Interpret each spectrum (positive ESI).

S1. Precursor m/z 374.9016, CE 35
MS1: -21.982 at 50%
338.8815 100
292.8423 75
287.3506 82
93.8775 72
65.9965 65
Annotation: Best ion formula, uncertain: C8H10BrO8P2+. Much of the strong signal is not assigned to this ion. It comes off at 13.8 min.

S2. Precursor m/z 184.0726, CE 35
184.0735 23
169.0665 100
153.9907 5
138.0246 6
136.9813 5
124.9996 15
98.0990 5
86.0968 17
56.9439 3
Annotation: Ion formula C5H15NO4P+; adduct and structure open. This scan alone may not settle the call. The spectrum may be mixed. It comes off at 13.0 min.

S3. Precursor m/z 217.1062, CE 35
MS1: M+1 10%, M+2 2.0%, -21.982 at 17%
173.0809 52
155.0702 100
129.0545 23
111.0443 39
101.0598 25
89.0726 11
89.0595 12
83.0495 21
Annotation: Tentatively Lactone G (AA-DEG), O=C1CCCCC(=O)OCCOCCO1 or a related isomer (C10H16O5, [M+H]+). It comes off at 16.1 min.
Annotated peaks: 83.0495: C5H7O+; 89.0595: C4H9O2+; 101.0598: C5H9O2+; 111.0443: C6H7O2+; 129.0545: C6H9O3+; 155.0702: C8H11O3+; 173.0809: C8H13O4+
Chance of each structure for C10H16O5 [M+H]+: Lactone G (AA-DEG), O=C1CCCCC(=O)OCCOCCO1, p=31%; not listed, p=69%

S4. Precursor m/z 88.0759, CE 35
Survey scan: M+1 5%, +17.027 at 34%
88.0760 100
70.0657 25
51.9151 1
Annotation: Likely formula C4H9NO ([M+H]+, ion C4H10NO+). This scan alone may not settle the call. It comes off at 14.0 min.
Annotated peaks: 70.0657: C4H8N+; 88.0760: C4H10NO+ (precursor)
Chance of each structure: 2-(1-Aziridinyl)ethanol, OCCN1CC1 as [M+H]+, p=16%; Morpholine, C1COCCN1 as [M+H]+, p=6%; Diethanolamine, OCCNCCO as [M+H-H2O]+, p=5%; pyrrolidin-3-ol, OC1CCNC1 as [M+H]+, p=3%; not listed, p=70%

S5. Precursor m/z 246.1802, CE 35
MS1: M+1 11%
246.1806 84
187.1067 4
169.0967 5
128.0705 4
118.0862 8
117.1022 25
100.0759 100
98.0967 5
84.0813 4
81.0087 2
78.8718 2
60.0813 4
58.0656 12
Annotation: Likely formula C11H24N3O3 ([M]+, ion C11H24N3O3+). Likely class: Carboxylic acids and derivatives. It comes off at 14.2 min.
Annotated peaks: 58.0656: C3H8N+; 98.0967: C6H12N+; 100.0759: C5H10NO+; 117.1022: C5H13N2O+; 118.0862: C5H12NO2+; 128.0705: C6H10NO2+; 169.0967: C8H13N2O2+; 246.1806: C11H24N3O3+ (precursor)
Chance of each structure for C11H24N3O3 [M]+: C[N+](C)(C)CC(=O)NCCCCC(N)C(=O)O, p=22%; C[N+](C)(C)CC(=O)NC(CCCCN)C(=O)O (in silico), p=12%; not listed, p=66%

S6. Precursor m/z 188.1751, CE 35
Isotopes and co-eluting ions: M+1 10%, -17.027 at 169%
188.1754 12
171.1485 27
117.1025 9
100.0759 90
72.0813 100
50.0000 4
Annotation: [M+H]+ of C9H21N3O; probably N1-Acetylspermidine, CC(=O)NCCCNCCCCN or a near isomer. Likely class: Carboximidic acids and derivatives. It comes off at 11.3 min.
Annotated peaks: 72.0813: C4H10N+; 100.0759: C5H10NO+; 117.1025: C5H13N2O+; 171.1485: C9H19N2O+; 188.1754: C9H22N3O+ (precursor)
Chance of each structure for C9H21N3O [M+H]+: N1-Acetylspermidine, CC(=O)NCCCNCCCCN, p=35%; not listed, p=65%

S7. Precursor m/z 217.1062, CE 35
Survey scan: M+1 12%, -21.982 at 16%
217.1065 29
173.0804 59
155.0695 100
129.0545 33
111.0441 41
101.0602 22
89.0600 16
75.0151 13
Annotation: Tentatively Lactone G (AA-DEG), O=C1CCCCC(=O)OCCOCCO1 or a related isomer (C10H16O5, [M+H]+). It comes off at 11.2 min.
Annotated peaks: 89.0600: C4H9O2+; 101.0602: C5H9O2+; 111.0441: C6H7O2+; 129.0545: C6H9O3+; 155.0695: C8H11O3+; 173.0804: C8H13O4+; 217.1065: C10H17O5+ (precursor)
Chance of each structure for C10H16O5 [M+H]+: Lactone G (AA-DEG), O=C1CCCCC(=O)OCCOCCO1, p=30%; not listed, p=70%

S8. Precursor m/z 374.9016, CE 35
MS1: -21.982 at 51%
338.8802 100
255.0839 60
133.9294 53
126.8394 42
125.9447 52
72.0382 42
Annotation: Reads as inorganic or metal-containing ion. It comes off at 14.8 min.

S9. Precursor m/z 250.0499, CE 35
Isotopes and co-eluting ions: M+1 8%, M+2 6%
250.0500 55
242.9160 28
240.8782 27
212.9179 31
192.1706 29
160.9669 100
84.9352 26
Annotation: Ion formula C7H17KNO4S+; adduct and structure open. Another ion of the same compound would help confirm this. It comes off at 17.0 min.

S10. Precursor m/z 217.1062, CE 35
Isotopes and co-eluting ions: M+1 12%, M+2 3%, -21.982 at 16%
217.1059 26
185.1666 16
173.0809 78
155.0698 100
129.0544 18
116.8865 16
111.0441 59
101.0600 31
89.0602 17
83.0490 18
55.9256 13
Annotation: Tentatively Lactone G (AA-DEG), O=C1CCCCC(=O)OCCOCCO1 or a related isomer (C10H16O5, [M+H]+). It comes off at 15.7 min.
Annotated peaks: 83.0490: C5H7O+; 89.0602: C4H9O2+; 101.0600: C5H9O2+; 111.0441: C6H7O2+; 129.0544: C6H9O3+; 155.0698: C8H11O3+; 173.0809: C8H13O4+; 217.1059: C10H17O5+ (precursor)
Chance of each structure for C10H16O5 [M+H]+: Lactone G (AA-DEG), O=C1CCCCC(=O)OCCOCCO1, p=30%; not listed, p=70%

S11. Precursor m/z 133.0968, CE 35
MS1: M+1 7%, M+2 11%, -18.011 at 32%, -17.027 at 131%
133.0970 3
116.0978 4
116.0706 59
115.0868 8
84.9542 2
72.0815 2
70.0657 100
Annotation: Likely Ornithine, NCCCC(N)C(=O)O (C5H12N2O2, [M+H]+). Likely class: Carboxylic acids and derivatives. It comes off at 11.6 min.
Annotated peaks: 70.0657: C4H8N+; 115.0868: C5H11N2O+; 116.0706: C5H10NO2+; 133.0970: C5H13N2O2+ (precursor)
Chance of each structure for C5H12N2O2 [M+H]+: Ornithine, NCCCC(N)C(=O)O, p=83%; not listed, p=17%

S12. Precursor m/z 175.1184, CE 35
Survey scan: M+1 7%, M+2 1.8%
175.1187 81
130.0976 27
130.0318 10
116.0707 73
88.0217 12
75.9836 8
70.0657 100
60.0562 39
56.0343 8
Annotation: Tentatively Arginine, NC(N)=NCCCC(N)C(=O)O (C6H14N4O2, [M+H]+). Likely class: Carboxylic acids and derivatives. It comes off at 16.0 min.
Annotated peaks: 70.0657: C4H8N+; 116.0707: C5H10NO2+; 130.0976: C5H12N3O+; 175.1187: C6H15N4O2+ (precursor)
Chance of each structure for C6H14N4O2 [M+H]+: Arginine, NC(N)=NCCCC(N)C(=O)O, p=69%; not listed, p=31%

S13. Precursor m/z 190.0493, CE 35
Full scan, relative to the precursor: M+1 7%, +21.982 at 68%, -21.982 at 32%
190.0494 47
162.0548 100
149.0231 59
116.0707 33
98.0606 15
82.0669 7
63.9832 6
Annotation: Best ion formula, uncertain: C10H8NO3+. It comes off at 14.1 min.
Annotated peaks: 149.0231: C8H5O3+; 162.0548: C9H8NO2+; 190.0494: C10H8NO3+ (precursor)

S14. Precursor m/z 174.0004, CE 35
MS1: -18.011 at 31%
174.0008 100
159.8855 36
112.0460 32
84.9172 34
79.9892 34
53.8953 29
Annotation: Reads as inorganic or metal-containing ion. It comes off at 17.2 min.

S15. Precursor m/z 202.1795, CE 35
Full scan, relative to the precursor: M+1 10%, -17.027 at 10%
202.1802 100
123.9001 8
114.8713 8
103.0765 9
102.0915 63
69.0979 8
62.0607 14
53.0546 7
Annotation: Likely 4-Hydroxy-1-(2-hydroxyethyl)-2,2,6,6-tetramethylpiperidine, CC1(C)CC(O)CC(C)(C)N1CCO (C11H23NO2, [M+H]+). It comes off at 16.1 min.
Annotated peaks: 62.0607: C2H8NO+; 102.0915: C5H12NO+; 202.1802: C11H24NO2+ (precursor)
Chance of each structure for C11H23NO2 [M+H]+: 4-Hydroxy-1-(2-hydroxyethyl)-2,2,6,6-tetramethylpiperidine, CC1(C)CC(O)CC(C)(C)N1CCO, p=75%; not listed, p=25%

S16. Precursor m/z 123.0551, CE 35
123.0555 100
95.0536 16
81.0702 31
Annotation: Ion formula C6H7N2O+; adduct and structure open. This scan alone may not settle the call. The spectrum may be mixed. It comes off at 15.0 min.

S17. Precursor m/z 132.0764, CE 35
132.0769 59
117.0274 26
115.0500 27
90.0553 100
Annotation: Likely formula C4H9N3O2 ([M+H]+, ion C4H10N3O2+). Likely class: Carboxylic acids and derivatives. The spectrum may be mixed. It comes off at 16.5 min.
Annotated peaks: 90.0553: C3H8NO2+; 115.0500: C4H7N2O2+; 132.0769: C4H10N3O2+ (precursor)
Chance of each structure for C4H9N3O2 [M+H]+: Creatine, CN(CC(=O)O)C(=N)N, p=32%; 2-carbamimidamidopropanoic acid, CC(NC(=N)N)C(=O)O, p=13%; 3-Guanidinopropionic acid, NC(N)=NCCC(=O)O, p=3%; not listed, p=52%

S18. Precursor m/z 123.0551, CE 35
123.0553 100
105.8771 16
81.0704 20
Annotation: Ion formula C6H7N2O+; adduct and structure open. This scan alone may not settle the call. The spectrum may be mixed. It comes off at 15.5 min.

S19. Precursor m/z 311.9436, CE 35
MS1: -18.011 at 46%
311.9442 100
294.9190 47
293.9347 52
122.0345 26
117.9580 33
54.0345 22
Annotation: Reads as inorganic or metal-containing ion. It comes off at 17.2 min.

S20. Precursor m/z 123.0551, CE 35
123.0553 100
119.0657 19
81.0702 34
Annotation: Ion formula C6H7N2O+; adduct and structure open. This scan alone may not settle the call. The spectrum may be mixed. It comes off at 13.3 min.

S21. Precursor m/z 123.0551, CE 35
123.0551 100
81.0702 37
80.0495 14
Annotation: Best ion formula, uncertain: C6H7N2O+. The spectrum may be mixed. It comes off at 16.0 min.

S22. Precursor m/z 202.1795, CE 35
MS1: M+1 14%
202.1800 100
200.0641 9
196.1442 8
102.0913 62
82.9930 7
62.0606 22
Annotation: Likely 4-Hydroxy-1-(2-hydroxyethyl)-2,2,6,6-tetramethylpiperidine, CC1(C)CC(O)CC(C)(C)N1CCO (C11H23NO2, [M+H]+). It comes off at 11.8 min.
Annotated peaks: 62.0606: C2H8NO+; 102.0913: C5H12NO+; 202.1800: C11H24NO2+ (precursor)
Chance of each structure for C11H23NO2 [M+H]+: 4-Hydroxy-1-(2-hydroxyethyl)-2,2,6,6-tetramethylpiperidine, CC1(C)CC(O)CC(C)(C)N1CCO, p=77%; not listed, p=23%

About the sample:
Organism or sample type: Mus musculus
MS platform: Thermo Q Exactive Orbitrap
Sample metadata: genotype: Akita (diabetic dam); material: placenta; method: HILIC, polarity switching, 13C-glucose tracing; chromatography: HILIC; SeQuant ZIC-HILIC (150 x 2.1mm,5um)
Data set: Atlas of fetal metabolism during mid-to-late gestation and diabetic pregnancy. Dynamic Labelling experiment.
